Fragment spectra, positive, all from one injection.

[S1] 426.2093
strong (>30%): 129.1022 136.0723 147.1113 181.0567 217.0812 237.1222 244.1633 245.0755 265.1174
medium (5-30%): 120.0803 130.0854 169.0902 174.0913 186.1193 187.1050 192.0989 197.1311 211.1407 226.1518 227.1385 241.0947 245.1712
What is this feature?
Fragments with one fitting formula: 130.0854 C6H12NO2+. No confident formula. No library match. Elutes at 2.2 min.

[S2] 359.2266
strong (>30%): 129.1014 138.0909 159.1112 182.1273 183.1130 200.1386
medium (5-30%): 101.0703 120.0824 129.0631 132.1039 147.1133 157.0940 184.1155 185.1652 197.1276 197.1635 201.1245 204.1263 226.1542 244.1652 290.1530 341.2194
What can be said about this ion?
Fragments with one fitting formula: 138.0909 C8H12NO+, 101.0703 C4H9N2O+. No confident formula. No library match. Elutes at 2.2 min.

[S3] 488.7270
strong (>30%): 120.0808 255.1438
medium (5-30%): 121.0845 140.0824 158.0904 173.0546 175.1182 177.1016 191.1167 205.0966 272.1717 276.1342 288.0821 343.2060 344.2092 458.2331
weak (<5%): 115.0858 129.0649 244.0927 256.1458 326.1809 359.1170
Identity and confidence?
Fragments with one fitting formula: 173.0546 C6H9N2O4+. No confident formula. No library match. Elutes at 2.5 min.

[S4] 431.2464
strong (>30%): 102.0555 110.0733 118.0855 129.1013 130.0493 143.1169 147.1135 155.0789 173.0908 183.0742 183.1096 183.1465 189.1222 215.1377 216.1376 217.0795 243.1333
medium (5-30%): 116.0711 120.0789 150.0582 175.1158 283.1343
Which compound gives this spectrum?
Fragments with one fitting formula: 173.0908 C7H13N2O3+, 143.1169 C7H15N2O+, 130.0493 C5H8NO3+, 118.0855 C5H12NO2+. No confident formula. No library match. Elutes at 2.6 min.

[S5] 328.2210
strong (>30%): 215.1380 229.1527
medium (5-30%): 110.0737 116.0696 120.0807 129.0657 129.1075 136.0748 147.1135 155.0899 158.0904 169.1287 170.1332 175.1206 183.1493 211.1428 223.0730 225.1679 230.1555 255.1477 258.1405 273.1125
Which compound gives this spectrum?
Ion C16H30N3O4+, likely [M+H]+ of C16H29N3O4; structure open. This scan alone may not settle the call. (p = 0.71). Elutes at 2.6 min.
Chance of each structure for C16H29N3O4 [M+H]+: Ile-Pro-Val, CCC(C)C(N)C(=O)N1CCCC1C(=O)NC(C(=O)O)C(C)C 0.18; Leu-Pro-Val, CC(C)CC(N)C(=O)N1CCCC1C(=O)NC(C(=O)O)C(C)C 0.09; Diprotin B, CC(C)CC(NC(=O)C1CCCN1C(=O)C(N)C(C)C)C(=O)O 0.05; CCC(C)C(NC(=O)C1CCCN1C(=O)C(N)C(C)C)C(=O)O 0.04; other 0.64
Peak assignments: m/z 229.1527 C11H21N2O3+ (C5H9NO lost); m/z 215.1380 C10H19N2O3+; m/z 211.1428 C11H19N2O2+; m/z 183.1493 C10H19N2O+; m/z 136.0748 C8H10NO+; m/z 129.0657 C5H9N2O2+; m/z 116.0696 C5H10NO2+

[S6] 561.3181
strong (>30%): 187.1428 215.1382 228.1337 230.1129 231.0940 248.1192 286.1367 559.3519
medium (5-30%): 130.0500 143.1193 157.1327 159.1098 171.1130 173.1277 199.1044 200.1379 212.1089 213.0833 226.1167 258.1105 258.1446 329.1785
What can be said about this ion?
Fragments with one fitting formula: 173.1277 C8H17N2O2+, 157.1327 C8H17N2O+. No confident formula. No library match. Elutes at 2.7 min.

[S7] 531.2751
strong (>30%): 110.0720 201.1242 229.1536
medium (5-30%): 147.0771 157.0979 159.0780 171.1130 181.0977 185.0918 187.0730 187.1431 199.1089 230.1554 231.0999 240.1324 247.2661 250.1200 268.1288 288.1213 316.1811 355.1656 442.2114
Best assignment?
Best ion formula, uncertain: C22H39N6O9+. The call may need more than this one scan. (p = 0.52). Elutes at 2.7 min.
Peak assignments: m/z 316.1811 C9H26N5O7+; m/z 288.1213 C16H18NO4+; m/z 268.1288 C12H18N3O4+; m/z 250.1200 C15H14N4+•; m/z 240.1324 C11H18N3O3+; m/z 231.0999 C14H15O3+; m/z 229.1536 C11H21N2O3+; m/z 201.1242 C12H15N3+•; m/z 199.1089 C12H13N3+•; m/z 187.1431 C9H19N2O2+; m/z 187.0730 C10H9N3O+•; m/z 185.0918 C8H13N2O3+; m/z 171.1130 C8H15N2O2+; m/z 159.0780 C9H9N3+•

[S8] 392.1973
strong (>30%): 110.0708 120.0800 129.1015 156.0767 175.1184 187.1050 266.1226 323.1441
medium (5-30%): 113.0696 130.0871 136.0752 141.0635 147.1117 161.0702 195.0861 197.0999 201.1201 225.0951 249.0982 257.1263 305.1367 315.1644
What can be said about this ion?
Fragments with one fitting formula: 147.1117 C6H15N2O2+, 136.0752 C8H10NO+, 110.0708 C5H8N3+. No confident formula. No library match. Elutes at 2.7 min.

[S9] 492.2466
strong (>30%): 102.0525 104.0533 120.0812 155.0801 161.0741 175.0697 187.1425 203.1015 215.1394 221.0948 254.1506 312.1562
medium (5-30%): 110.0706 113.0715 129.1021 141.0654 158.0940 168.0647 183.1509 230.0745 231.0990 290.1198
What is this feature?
Fragments with one fitting formula: 168.0647 C8H10NO3+, 141.0654 C6H9N2O2+, 110.0706 C5H8N3+. No confident formula. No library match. Elutes at 2.4 min.

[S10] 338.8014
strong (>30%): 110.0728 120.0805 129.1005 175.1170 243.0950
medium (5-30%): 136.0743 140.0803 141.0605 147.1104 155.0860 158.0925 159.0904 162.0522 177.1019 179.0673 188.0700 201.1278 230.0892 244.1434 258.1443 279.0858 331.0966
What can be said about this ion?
No confident formula. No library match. Elutes at 2.6 min.

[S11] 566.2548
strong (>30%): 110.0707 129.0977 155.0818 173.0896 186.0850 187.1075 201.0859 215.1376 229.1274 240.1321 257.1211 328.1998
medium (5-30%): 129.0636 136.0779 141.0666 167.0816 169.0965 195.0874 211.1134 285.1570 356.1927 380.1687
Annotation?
Fragments with one fitting formula: 169.0965 C8H13N2O2+, 110.0707 C5H8N3+. No confident formula. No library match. Elutes at 2.5 min.

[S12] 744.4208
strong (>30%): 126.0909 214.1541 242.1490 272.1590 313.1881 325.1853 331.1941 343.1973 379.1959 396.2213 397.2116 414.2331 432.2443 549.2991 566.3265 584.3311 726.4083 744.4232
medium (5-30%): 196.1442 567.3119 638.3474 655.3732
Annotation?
Mass differences fit H2O to 726.4083. Fragments with one fitting formula: 126.0909 C7H12NO+. No confident formula. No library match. Elutes at 2.7 min.

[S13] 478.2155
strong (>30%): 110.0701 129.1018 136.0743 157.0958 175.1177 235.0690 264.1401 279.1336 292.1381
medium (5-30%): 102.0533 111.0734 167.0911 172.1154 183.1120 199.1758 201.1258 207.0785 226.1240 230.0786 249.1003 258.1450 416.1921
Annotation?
No confident formula. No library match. Elutes at 2.5 min.

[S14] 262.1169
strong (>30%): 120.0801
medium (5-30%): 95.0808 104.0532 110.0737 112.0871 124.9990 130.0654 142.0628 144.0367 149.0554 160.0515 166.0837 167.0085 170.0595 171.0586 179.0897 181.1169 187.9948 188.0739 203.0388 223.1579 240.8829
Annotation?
No confident formula. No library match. Elutes at 2.1 min.

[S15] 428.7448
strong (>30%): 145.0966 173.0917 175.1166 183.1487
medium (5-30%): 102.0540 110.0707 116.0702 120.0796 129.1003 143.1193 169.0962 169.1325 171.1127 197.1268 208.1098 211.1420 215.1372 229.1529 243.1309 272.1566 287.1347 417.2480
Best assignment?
Fragments with one fitting formula: 173.0917 C7H13N2O3+, 169.1325 C9H17N2O+, 169.0962 C8H13N2O2+, 145.0966 C6H13N2O2+, 116.0702 C5H10NO2+, 110.0707 C5H8N3+, 102.0540 C4H8NO2+. No confident formula. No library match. Elutes at 2.6 min.

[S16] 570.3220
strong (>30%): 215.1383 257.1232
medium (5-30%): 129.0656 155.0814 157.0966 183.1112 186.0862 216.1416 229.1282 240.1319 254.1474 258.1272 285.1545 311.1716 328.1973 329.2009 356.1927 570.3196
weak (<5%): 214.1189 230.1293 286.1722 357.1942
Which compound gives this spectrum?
Ion C25H44N7O8+, likely [M+H]+ of C25H43N7O8; structure open. Class: Polypeptides. (p = 0.89). Elutes at 2.6 min.
Chance of each structure for C25H43N7O8 [M+H]+: CC(N)C(=O)NCC(=O)NCC(=O)NC(C)C(=O)NC(C(=O)N1CCCC1C(=O)NC(C(=O)O)C(C)C)C(C)C (in silico) 0.07; CC(NC(=O)CN)C(=O)NCC(=O)NC(C)C(=O)NC(C(=O)N1CCCC1C(=O)NC(C(=O)O)C(C)C)C(C)C (in silico) 0.03; other 0.90
Peak assignments: m/z 570.3196 precursor; m/z 356.1927 C17H28N2O6+•; m/z 328.1973 C14H26N5O4+; m/z 285.1545 C12H21N4O4+; m/z 257.1232 C10H17N4O4+; m/z 229.1282 C9H17N4O3+; m/z 215.1383 C10H19N2O3+; m/z 186.0862 C7H12N3O3+; m/z 183.1112 C9H15N2O2+; m/z 157.0966 C7H13N2O2+; m/z 155.0814 C7H11N2O2+; m/z 129.0656 C5H9N2O2+

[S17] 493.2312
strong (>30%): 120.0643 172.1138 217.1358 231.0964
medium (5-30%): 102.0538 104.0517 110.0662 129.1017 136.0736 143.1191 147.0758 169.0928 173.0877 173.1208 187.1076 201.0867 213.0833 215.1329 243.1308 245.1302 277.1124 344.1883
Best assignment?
Ion C20H37N4O8S+, likely [M+H]+ of C20H36N4O8S; structure open. This scan alone may not settle the call. (p = 0.80). Elutes at 2.2 min.
Peak assignments: m/z 344.1883 C17H30NO4S+; m/z 277.1124 C9H17N4O6+; m/z 245.1302 C11H21N2O2S+; m/z 231.0964 C9H15N2O5+; m/z 217.1358 C10H21N2OS+; m/z 201.0867 C8H13N2O4+; m/z 187.1076 C8H15N2O3+; m/z 172.1138 C9H18NS+; m/z 147.0758 C5H11N2O3+; m/z 136.0736 C6H8N4+•; m/z 120.0643 C4H10NO3+; m/z 104.0517 C4H10NS+; m/z 102.0538 C4H8NO2+

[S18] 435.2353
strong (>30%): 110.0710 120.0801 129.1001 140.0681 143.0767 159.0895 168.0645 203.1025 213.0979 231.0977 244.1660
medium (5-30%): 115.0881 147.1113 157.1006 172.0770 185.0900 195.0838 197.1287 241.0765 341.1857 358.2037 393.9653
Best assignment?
Fragments with one fitting formula: 168.0645 C8H10NO3+, 157.1006 C12H13+, 110.0710 C5H8N3+. No confident formula. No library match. Elutes at 2.2 min.

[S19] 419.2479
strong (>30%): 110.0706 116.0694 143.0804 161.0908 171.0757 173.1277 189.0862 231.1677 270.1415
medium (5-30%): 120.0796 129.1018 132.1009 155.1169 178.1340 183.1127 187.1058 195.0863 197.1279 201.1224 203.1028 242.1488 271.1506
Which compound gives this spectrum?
[M+H]+ of C18H34N4O7; a weak lead is CC(C)CC(NC(=O)C(NC(=O)C(NC(=O)C(N)CO)C(C)O)C(C)C)C(=O)O or something close to it. (p = 0.51). Elutes at 2.7 min.
Chance of each structure for C18H34N4O7 [M+H]+: CC(C)CC(NC(=O)C(NC(=O)C(NC(=O)C(N)CO)C(C)O)C(C)C)C(=O)O 0.21; CCC(C)C(NC(=O)C(NC(=O)C(NC(=O)C(N)CO)C(C)O)C(C)C)C(=O)O (in silico) 0.04; other 0.75
Peak assignments: m/z 271.1506 C12H21N3O4+•; m/z 242.1488 C11H20N3O3+; m/z 201.1224 C9H17N2O3+; m/z 197.1279 C10H17N2O2+; m/z 189.0862 C7H13N2O4+; m/z 183.1127 C9H15N2O2+; m/z 173.1277 C8H17N2O2+; m/z 171.0757 C7H11N2O3+; m/z 161.0908 C6H13N2O3+; m/z 155.1169 C8H15N2O+; m/z 143.0804 C6H11N2O2+; m/z 132.1009 C6H14NO2+; m/z 116.0694 C5H10NO2+; m/z 110.0706 C5H8N3+

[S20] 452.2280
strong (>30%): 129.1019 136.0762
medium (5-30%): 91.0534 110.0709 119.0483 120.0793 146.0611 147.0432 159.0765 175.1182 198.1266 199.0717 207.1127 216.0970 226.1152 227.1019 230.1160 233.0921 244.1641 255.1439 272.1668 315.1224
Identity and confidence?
Fragments with one fitting formula: 110.0709 C5H8N3+, 91.0534 C7H7+. No confident formula. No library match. Elutes at 2.7 min.

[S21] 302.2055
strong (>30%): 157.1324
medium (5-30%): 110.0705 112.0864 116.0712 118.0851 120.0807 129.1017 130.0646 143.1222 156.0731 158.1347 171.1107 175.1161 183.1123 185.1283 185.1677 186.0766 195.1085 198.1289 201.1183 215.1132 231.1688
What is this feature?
Ion C14H28N3O4+, likely [M+H]+ of C14H27N3O4; structure open. This scan alone may not settle the call. (p = 0.75). Elutes at 2.6 min.
Chance of each structure for C14H27N3O4 [M+H]+: Ala-Ile-Val, CCC(C)C(NC(=O)C(C)N)C(=O)NC(C(=O)O)C(C)C 0.11; Ala-Leu-Val, CC(C)CC(NC(=O)C(C)N)C(=O)NC(C(=O)O)C(C)C 0.10; Leu-Ala-Val, CC(C)CC(N)C(=O)NC(C)C(=O)NC(C(=O)O)C(C)C 0.06; other 0.73
Peak assignments: m/z 231.1688 C11H23N2O3+ (C3H5NO lost); m/z 185.1283 C9H17N2O2+; m/z 183.1123 C9H15N2O2+; m/z 157.1324 C8H17N2O+; m/z 130.0646 C9H8N+; m/z 118.0851 C5H12NO2+; m/z 112.0864 C5H10N3+; m/z 110.0705 C5H8N3+

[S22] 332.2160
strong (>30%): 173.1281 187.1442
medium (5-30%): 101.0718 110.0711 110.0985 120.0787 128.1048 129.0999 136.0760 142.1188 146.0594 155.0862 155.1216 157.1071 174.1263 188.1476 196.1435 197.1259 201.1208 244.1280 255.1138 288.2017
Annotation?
Best ion formula, uncertain: C15H30N3O5+. This scan alone may not settle the call. (p = 0.51). Elutes at 2.4 min.
Chance of each structure for C15H29N3O5 [M+H]+: Thr-Val-Ile, CCC(C)C(NC(=O)C(NC(=O)C(N)C(C)O)C(C)C)C(=O)O 0.08; Thr-Val-Leu, CC(C)CC(NC(=O)C(NC(=O)C(N)C(C)O)C(C)C)C(=O)O 0.08; other 0.84
Peak assignments: m/z 244.1280 C10H18N3O4+ (C5H12O lost); m/z 196.1435 C10H18N3O+; m/z 187.1442 C9H19N2O2+; m/z 174.1263 C12H16N+; m/z 173.1281 C8H17N2O2+; m/z 146.0594 C9H8NO+; m/z 136.0760 C8H10NO+; m/z 110.0711 C5H8N3+

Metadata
Source: Mus musculus
Mass spectrometer: maXis
Study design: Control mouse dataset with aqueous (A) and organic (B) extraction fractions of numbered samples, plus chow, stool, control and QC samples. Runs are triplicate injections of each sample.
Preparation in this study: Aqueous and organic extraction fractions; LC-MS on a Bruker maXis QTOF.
Sample metadata: extract: aqueous
Project: Mouse dataset
Tags: Mouse
Accession: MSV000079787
